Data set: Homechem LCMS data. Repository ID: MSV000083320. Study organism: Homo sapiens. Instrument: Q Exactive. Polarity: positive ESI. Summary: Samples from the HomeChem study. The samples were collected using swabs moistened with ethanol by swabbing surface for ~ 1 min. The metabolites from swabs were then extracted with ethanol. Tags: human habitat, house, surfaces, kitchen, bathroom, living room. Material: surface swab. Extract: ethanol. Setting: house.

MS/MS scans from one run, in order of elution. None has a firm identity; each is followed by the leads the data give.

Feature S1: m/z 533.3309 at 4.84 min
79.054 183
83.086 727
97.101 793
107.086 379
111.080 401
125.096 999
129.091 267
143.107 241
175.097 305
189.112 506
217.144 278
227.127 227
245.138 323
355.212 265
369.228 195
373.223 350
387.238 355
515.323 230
Best ion formula, uncertain: C27H49O10+.
Peak assignments: 79.054: C6H7+; 83.086: C6H11+; 97.101: C7H13+; 107.086: C8H11+; 111.080: C7H11O+; 125.096: C8H13O+; 129.091: C7H13O2+; 143.107: C8H15O2+; 175.097: C8H15O4+; 189.112: C9H17O4+; 217.144: C11H21O4+; 227.127: C12H19O4+; 245.138: C12H21O5+; 355.212: C19H31O6+; 369.228: C20H33O6+; 373.223: C19H33O7+; 387.238: C20H35O7+; 515.323: C27H47O9+ (H2O lost)

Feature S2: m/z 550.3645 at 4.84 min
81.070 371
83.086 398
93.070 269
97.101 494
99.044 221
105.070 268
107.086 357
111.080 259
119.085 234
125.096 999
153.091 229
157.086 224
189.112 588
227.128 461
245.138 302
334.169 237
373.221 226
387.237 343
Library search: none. No formula scored well. Small ions: 157.086 C8H13O3+, 153.091 C9H13O2+, 125.096 C8H13O+, 119.085 C9H11+, 111.080 C7H11O+, 107.086 C8H11+, 105.070 C8H9+, 99.044 C5H7O2+, 97.101 C7H13+, 93.070 C7H9+, 83.086 C6H11+, 81.070 C6H9+.

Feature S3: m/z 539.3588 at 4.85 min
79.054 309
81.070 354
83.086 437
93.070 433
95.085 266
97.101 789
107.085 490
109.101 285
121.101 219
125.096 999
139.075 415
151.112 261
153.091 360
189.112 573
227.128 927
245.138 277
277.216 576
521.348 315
Best ion formula, uncertain: C30H51O8+. A better scan would help confirm this.
Peak assignments: 79.054: C6H7+; 81.070: C6H9+; 83.086: C6H11+; 93.070: C7H9+; 95.085: C7H11+; 97.101: C7H13+; 107.085: C8H11+; 109.101: C8H13+; 121.101: C9H13+; 125.096: C8H13O+; 139.075: C8H11O2+; 151.112: C10H15O+; 153.091: C9H13O2+; 189.112: C9H17O4+; 227.128: C12H19O4+; 245.138: C12H21O5+; 277.216: C18H29O2+; 521.348: C30H49O7+ (H2O lost)

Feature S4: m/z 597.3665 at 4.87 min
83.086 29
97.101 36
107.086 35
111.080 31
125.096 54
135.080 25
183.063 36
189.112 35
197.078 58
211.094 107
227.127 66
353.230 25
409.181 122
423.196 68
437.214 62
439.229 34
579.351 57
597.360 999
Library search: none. No formula scored well. Small ions: 135.080 C9H11O+, 125.096 C8H13O+, 111.080 C7H11O+, 107.086 C8H11+, 97.101 C7H13+, 83.086 C6H11+.

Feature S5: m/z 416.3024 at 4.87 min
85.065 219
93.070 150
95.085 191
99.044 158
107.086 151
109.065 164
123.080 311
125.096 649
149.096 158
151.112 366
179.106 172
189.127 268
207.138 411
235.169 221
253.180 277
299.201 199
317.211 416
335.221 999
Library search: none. No formula scored well. Small ions: 151.112 C10H15O+, 149.096 C10H13O+, 125.096 C8H13O+, 123.080 C8H11O+, 109.065 C7H9O+, 107.086 C8H11+, 99.044 C5H7O2+, 95.085 C7H11+, 93.070 C7H9+, 85.065 C5H9O+.

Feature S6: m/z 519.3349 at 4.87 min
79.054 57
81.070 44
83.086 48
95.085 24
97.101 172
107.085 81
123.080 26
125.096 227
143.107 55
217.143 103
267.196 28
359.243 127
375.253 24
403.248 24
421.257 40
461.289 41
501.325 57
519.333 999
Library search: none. Ranked ion formulas (unconfirmed): C27H51O7S+ (score 0.48, explains 85%). Neutral losses: H2O to 501.325. Small ions: 143.107 C8H15O2+, 125.096 C8H13O+, 123.080 C8H11O+, 107.085 C8H11+, 97.101 C7H13+, 95.085 C7H11+, 83.086 C6H11+, 81.070 C6H9+, 79.054 C6H7+.

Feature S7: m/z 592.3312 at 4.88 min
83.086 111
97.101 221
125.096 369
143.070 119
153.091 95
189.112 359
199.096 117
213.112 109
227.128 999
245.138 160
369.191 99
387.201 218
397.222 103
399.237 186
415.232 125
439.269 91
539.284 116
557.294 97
Best ion formula, uncertain: C28H50NO12+.
Peak assignments: 83.086: C6H11+; 97.101: C7H13+; 125.096: C8H13O+; 143.070: C7H11O3+; 153.091: C9H13O2+; 189.112: C9H17O4+; 199.096: C10H15O4+; 213.112: C11H17O4+; 227.128: C12H19O4+; 245.138: C12H21O5+; 369.191: C19H29O7+; 387.201: C19H31O8+; 397.222: C21H33O7+; 399.237: C21H35O7+; 415.232: C21H35O8+; 439.269: C24H39O7+; 539.284: C28H43O10+ (2 H2O + NH3 lost); 557.294: C28H45O11+ (H2O + NH3 lost)

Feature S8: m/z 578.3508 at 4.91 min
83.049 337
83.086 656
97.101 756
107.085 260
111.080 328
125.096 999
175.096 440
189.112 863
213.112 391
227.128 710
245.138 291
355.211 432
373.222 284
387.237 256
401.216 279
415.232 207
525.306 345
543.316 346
Best ion formula, uncertain: C28H52NO11+.
Peak assignments: 83.049: C5H7O+; 83.086: C6H11+; 97.101: C7H13+; 107.085: C8H11+; 111.080: C7H11O+; 125.096: C8H13O+; 175.096: C8H15O4+; 189.112: C9H17O4+; 213.112: C11H17O4+; 227.128: C12H19O4+; 245.138: C12H21O5+; 355.211: C19H31O6+; 373.222: C19H33O7+; 387.237: C20H35O7+; 401.216: C20H33O8+; 415.232: C21H35O8+; 525.306: C28H45O9+ (2 H2O + NH3 lost); 543.316: C28H47O10+ (H2O + NH3 lost)

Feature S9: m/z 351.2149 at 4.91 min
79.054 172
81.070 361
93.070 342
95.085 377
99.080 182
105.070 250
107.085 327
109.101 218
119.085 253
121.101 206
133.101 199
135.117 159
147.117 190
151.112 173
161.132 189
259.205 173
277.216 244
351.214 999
Best ion formula, uncertain: C18H32NaO5+.
Peak assignments: 79.054: C6H7+; 81.070: C6H9+; 93.070: C7H9+; 95.085: C7H11+; 99.080: C6H11O+; 105.070: C8H9+; 107.085: C8H11+; 109.101: C8H13+; 119.085: C9H11+; 121.101: C9H13+; 133.101: C10H13+; 135.117: C10H15+; 147.117: C11H15+; 151.112: C10H15O+; 161.132: C12H17+; 259.205: C18H27O+ (H5NaO4 lost); 277.216: C18H29O2+ (H3NaO3 lost); 351.214: C18H32NaO5+ (precursor)

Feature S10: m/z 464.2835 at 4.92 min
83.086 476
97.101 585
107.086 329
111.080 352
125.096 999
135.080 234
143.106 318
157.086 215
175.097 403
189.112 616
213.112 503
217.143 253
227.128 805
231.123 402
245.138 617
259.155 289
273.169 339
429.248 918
Best ion formula, uncertain: C22H42NO9+.
Peak assignments: 83.086: C6H11+; 97.101: C7H13+; 107.086: C8H11+; 111.080: C7H11O+; 125.096: C8H13O+; 135.080: C9H11O+; 143.106: C8H15O2+; 157.086: C8H13O3+; 175.097: C8H15O4+; 189.112: C9H17O4+; 213.112: C11H17O4+; 217.143: C11H21O4+; 227.128: C12H19O4+; 231.123: C11H19O5+; 245.138: C12H21O5+; 259.155: C13H23O5+; 273.169: C14H25O5+; 429.248: C22H37O8+ (H2O + NH3 lost)

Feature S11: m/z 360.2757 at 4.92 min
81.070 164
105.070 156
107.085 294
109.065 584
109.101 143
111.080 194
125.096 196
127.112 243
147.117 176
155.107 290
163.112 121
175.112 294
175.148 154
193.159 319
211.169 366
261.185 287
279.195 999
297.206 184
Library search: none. No formula scored well. Small ions: 155.107 C9H15O2+, 147.117 C11H15+, 127.112 C8H15O+, 125.096 C8H13O+, 111.080 C7H11O+, 109.101 C8H13+, 109.065 C7H9O+, 107.085 C8H11+, 105.070 C8H9+, 81.070 C6H9+.

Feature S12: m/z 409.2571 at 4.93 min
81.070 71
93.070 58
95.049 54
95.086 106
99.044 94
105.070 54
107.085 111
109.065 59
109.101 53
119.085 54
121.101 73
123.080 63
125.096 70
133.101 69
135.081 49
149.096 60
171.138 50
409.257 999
Best ion formula, uncertain: C23H37O6+. A better scan would help confirm this.
Peak assignments: 81.070: C6H9+; 93.070: C7H9+; 95.049: C6H7O+; 95.086: C7H11+; 99.044: C5H7O2+; 105.070: C8H9+; 107.085: C8H11+; 109.065: C7H9O+; 109.101: C8H13+; 119.085: C9H11+; 121.101: C9H13+; 123.080: C8H11O+; 125.096: C8H13O+; 133.101: C10H13+; 135.081: C9H11O+; 149.096: C10H13O+; 171.138: C10H19O2+; 409.257: C23H37O6+ (precursor)

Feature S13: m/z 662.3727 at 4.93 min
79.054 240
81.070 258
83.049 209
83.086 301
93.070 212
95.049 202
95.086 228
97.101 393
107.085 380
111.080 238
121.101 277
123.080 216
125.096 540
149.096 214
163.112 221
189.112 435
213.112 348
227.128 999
Best ion formula, uncertain: C32H56NO13+.
Peak assignments: 79.054: C6H7+; 81.070: C6H9+; 83.049: C5H7O+; 83.086: C6H11+; 93.070: C7H9+; 95.049: C6H7O+; 95.086: C7H11+; 97.101: C7H13+; 107.085: C8H11+; 111.080: C7H11O+; 121.101: C9H13+; 123.080: C8H11O+; 125.096: C8H13O+; 149.096: C10H13O+; 163.112: C11H15O+; 189.112: C9H17O4+; 213.112: C11H17O4+; 227.128: C12H19O4+

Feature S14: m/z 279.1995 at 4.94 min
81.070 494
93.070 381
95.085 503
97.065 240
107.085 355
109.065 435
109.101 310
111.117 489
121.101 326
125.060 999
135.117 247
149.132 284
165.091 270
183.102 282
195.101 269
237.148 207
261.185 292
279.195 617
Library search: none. No formula scored well.

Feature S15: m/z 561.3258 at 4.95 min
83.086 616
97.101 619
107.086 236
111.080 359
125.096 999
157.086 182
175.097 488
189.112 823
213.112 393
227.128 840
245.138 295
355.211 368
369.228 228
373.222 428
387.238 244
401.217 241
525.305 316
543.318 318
Best ion formula, uncertain: C28H49O11+.
Peak assignments: 83.086: C6H11+; 97.101: C7H13+; 107.086: C8H11+; 111.080: C7H11O+; 125.096: C8H13O+; 157.086: C8H13O3+; 175.097: C8H15O4+; 189.112: C9H17O4+; 213.112: C11H17O4+; 227.128: C12H19O4+; 245.138: C12H21O5+; 355.211: C19H31O6+; 369.228: C20H33O6+; 373.222: C19H33O7+; 387.238: C20H35O7+; 401.217: C20H33O8+; 525.305: C28H45O9+ (2 H2O lost); 543.318: C28H47O10+ (H2O lost)

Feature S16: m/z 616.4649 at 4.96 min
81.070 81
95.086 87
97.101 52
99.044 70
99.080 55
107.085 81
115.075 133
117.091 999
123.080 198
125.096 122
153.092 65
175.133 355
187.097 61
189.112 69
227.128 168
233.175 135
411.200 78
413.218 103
Tentatively PPG (10), CC(O)COC(C)COC(C)COC(C)COC(C)COC(C)COC(C)COC(C)COC(C)COC(C)CO (C30H62O11, [M+NH4]+).
Peak assignments: 81.070: C6H9+; 95.086: C7H11+; 97.101: C7H13+; 99.044: C5H7O2+; 99.080: C6H11O+; 107.085: C8H11+; 115.075: C6H11O2+; 117.091: C6H13O2+; 123.080: C8H11O+; 125.096: C8H13O+; 153.092: C9H13O2+; 175.133: C9H19O3+; 187.097: C9H15O4+; 189.112: C9H17O4+; 227.128: C12H19O4+; 233.175: C12H25O4+
Candidates for C30H62O11 [M+NH4]+, with the chance of each: PPG (10), CC(O)COC(C)COC(C)COC(C)COC(C)COC(C)COC(C)COC(C)COC(C)COC(C)CO, p=0.68; CC(O)COC(C)COC(C)COC(C)COC(C)COCC(C)OCC(C)OCC(C)OCC(C)OCC(C)O, p=0.07; other, p=0.25

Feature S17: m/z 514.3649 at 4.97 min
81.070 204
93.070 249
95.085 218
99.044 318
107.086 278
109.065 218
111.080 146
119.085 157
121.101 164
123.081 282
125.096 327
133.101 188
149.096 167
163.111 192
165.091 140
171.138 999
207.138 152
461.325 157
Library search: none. Ranked ion formulas (unconfirmed): C28H53NO5P+ (score 0.28, explains 100%). Small ions: 171.138 C10H19O2+, 163.111 C11H15O+, 149.096 C10H13O+, 133.101 C10H13+, 125.096 C8H13O+, 123.081 C8H11O+, 121.101 C9H13+, 119.085 C9H11+, 111.080 C7H11O+, 109.065 C7H9O+, 107.086 C8H11+, 99.044 C5H7O2+, 95.085 C7H11+, 93.070 C7H9+, 81.070 C6H9+.

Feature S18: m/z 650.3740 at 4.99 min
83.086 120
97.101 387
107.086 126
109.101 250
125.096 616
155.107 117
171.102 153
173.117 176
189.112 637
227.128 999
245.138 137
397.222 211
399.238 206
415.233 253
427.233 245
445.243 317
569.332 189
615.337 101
Best ion formula, uncertain: C31H56NO13+.
Peak assignments: 83.086: C6H11+; 97.101: C7H13+; 107.086: C8H11+; 109.101: C8H13+; 125.096: C8H13O+; 155.107: C9H15O2+; 171.102: C9H15O3+; 173.117: C9H17O3+; 189.112: C9H17O4+; 227.128: C12H19O4+; 245.138: C12H21O5+; 397.222: C21H33O7+; 399.238: C21H35O7+; 415.233: C21H35O8+; 427.233: C22H35O8+; 445.243: C22H37O9+; 569.332: C30H49O10+ (CH7NO3 lost); 615.337: C31H51O12+ (H2O + NH3 lost)

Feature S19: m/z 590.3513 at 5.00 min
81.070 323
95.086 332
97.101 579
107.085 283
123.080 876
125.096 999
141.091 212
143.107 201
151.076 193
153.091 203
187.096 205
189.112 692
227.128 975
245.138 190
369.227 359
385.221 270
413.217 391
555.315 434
Best ion formula, uncertain: C29H52NO11+.
Peak assignments: 81.070: C6H9+; 95.086: C7H11+; 97.101: C7H13+; 107.085: C8H11+; 123.080: C8H11O+; 125.096: C8H13O+; 141.091: C8H13O2+; 143.107: C8H15O2+; 151.076: C9H11O2+; 153.091: C9H13O2+; 187.096: C9H15O4+; 189.112: C9H17O4+; 227.128: C12H19O4+; 245.138: C12H21O5+; 369.227: C20H33O6+; 385.221: C20H33O7+; 413.217: C21H33O8+; 555.315: C29H47O10+ (H2O + NH3 lost)

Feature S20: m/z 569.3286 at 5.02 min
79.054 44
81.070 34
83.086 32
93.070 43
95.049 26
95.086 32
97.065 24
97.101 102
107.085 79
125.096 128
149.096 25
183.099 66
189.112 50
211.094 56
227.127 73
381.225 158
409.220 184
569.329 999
Best ion formula, uncertain: C28H50NaO10+.
Peak assignments: 79.054: C6H7+; 81.070: C6H9+; 83.086: C6H11+; 93.070: C7H9+; 95.049: C6H7O+; 95.086: C7H11+; 97.065: C6H9O+; 97.101: C7H13+; 107.085: C8H11+; 125.096: C8H13O+; 149.096: C10H13O+; 183.099: C8H16NaO3+; 189.112: C9H17O4+; 211.094: C9H16NaO4+; 227.127: C12H19O4+; 381.225: C19H34NaO6+; 409.220: C20H34NaO7+; 569.329: C28H50NaO10+ (precursor)

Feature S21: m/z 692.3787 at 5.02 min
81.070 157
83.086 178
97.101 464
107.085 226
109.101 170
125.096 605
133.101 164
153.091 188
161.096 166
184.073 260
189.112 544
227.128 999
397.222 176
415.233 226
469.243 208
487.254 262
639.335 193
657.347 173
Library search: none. No formula scored well. Small ions: 133.101 C10H13+, 125.096 C8H13O+, 109.101 C8H13+, 107.085 C8H11+, 97.101 C7H13+, 83.086 C6H11+, 81.070 C6H9+.

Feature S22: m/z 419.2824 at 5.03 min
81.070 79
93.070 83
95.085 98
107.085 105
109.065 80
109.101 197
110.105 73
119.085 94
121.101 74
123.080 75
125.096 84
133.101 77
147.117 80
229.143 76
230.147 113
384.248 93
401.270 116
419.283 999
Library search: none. No formula scored well. Small ions: 147.117 C11H15+, 133.101 C10H13+, 125.096 C8H13O+, 123.080 C8H11O+, 121.101 C9H13+, 119.085 C9H11+, 109.101 C8H13+, 109.065 C7H9O+, 107.085 C8H11+, 95.085 C7H11+, 93.070 C7H9+, 81.070 C6H9+.

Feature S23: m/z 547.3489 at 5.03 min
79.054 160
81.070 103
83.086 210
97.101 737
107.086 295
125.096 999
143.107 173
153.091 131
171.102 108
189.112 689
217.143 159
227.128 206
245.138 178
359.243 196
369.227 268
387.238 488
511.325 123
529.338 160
Ion C28H51O10+, likely [M+H]+ of C28H50O10; structure open.
Peak assignments: 79.054: C6H7+; 81.070: C6H9+; 83.086: C6H11+; 97.101: C7H13+; 107.086: C8H11+; 125.096: C8H13O+; 143.107: C8H15O2+; 153.091: C9H13O2+; 171.102: C9H15O3+; 189.112: C9H17O4+; 217.143: C11H21O4+; 227.128: C12H19O4+; 245.138: C12H21O5+; 359.243: C19H35O6+; 369.227: C20H33O6+; 387.238: C20H35O7+; 511.325: C28H47O8+ (2 H2O lost); 529.338: C28H49O9+ (H2O lost)

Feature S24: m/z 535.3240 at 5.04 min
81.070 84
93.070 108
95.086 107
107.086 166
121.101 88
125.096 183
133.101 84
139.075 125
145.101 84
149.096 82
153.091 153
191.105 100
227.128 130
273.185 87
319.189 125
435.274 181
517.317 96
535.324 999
Best ion formula, uncertain: C30H47O8+. A better scan would help confirm this.
Peak assignments: 81.070: C6H9+; 93.070: C7H9+; 95.086: C7H11+; 107.086: C8H11+; 121.101: C9H13+; 125.096: C8H13O+; 133.101: C10H13+; 139.075: C8H11O2+; 145.101: C11H13+; 149.096: C10H13O+; 153.091: C9H13O2+; 227.128: C12H19O4+; 273.185: C18H25O2+; 319.189: C19H27O4+; 435.274: C25H39O6+; 517.317: C30H45O7+ (H2O lost); 535.324: C30H47O8+ (precursor)
Candidates for C30H46O8 [M+H]+, with the chance of each: Cucurbitacin H, CC1(C)C(=O)C(O)CC2C1=CCC1C2(C)C(=O)CC2(C)C(C(C)(O)C(=O)CC(O)C(C)(C)O)C(O)CC12C, p=0.08; CC(C)(O)C(O)CC(=O)C(C)(O)C1C(O)CC2(C)C3CC=C4C(CC(=O)C(O)C4(C)C)C3(C)C(=O)CC12C, p=0.06; other, p=0.86

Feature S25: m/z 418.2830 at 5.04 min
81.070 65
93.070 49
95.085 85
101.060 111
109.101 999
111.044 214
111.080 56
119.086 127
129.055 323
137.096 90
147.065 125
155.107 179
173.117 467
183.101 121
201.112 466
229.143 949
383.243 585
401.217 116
Best ion formula, uncertain: C18H44NO7S+. Another ion of the same compound would help confirm this.
Peak assignments: 81.070: C6H9+; 93.070: C7H9+; 95.085: C7H11+; 101.060: C5H9O2+; 109.101: C8H13+; 111.044: C6H7O2+; 111.080: C7H11O+; 119.086: C9H11+; 129.055: C6H9O3+; 137.096: C9H13O+; 147.065: C6H11O4+; 155.107: C9H15O2+; 173.117: C9H17O3+; 183.101: C10H15O3+; 201.112: C10H17O4+; 229.143: C12H21O4+
